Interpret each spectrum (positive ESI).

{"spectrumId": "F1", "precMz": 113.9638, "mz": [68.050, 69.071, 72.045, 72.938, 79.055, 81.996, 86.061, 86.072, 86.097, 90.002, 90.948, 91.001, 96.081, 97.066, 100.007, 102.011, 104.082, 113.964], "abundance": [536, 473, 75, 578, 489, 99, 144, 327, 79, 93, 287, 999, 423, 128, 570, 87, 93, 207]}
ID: Probably not a sample metabolite as such: iron adduct ion, FeC2H4NO+. This scan alone may not settle the call. Estimated probability 0.95. It comes off at 5.9 min.

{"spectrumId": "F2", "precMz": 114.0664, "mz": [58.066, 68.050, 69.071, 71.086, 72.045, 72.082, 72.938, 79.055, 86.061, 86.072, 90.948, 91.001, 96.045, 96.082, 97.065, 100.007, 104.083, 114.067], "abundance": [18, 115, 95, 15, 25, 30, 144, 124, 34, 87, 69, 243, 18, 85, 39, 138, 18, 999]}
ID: The ion is C4H8N3O+. This scan alone may not settle the call. It comes off at 5.9 min.

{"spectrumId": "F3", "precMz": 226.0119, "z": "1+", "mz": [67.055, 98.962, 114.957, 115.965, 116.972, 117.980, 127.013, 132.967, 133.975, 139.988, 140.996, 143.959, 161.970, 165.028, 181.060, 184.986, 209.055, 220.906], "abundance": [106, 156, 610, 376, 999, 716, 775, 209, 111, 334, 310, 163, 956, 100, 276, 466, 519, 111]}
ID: Reads as inorganic or metal-containing ion. Estimated probability 0.80. It comes off at 5.9 min.

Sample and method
Source: Mus musculus
MS platform: Q Exactive Plus
Latitude and longitude as deposited: 35.19 N, 97.44 W
Extract: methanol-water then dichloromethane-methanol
Treatment: influenza A virus infection
Material: lung tissue
Health: influenza
Method: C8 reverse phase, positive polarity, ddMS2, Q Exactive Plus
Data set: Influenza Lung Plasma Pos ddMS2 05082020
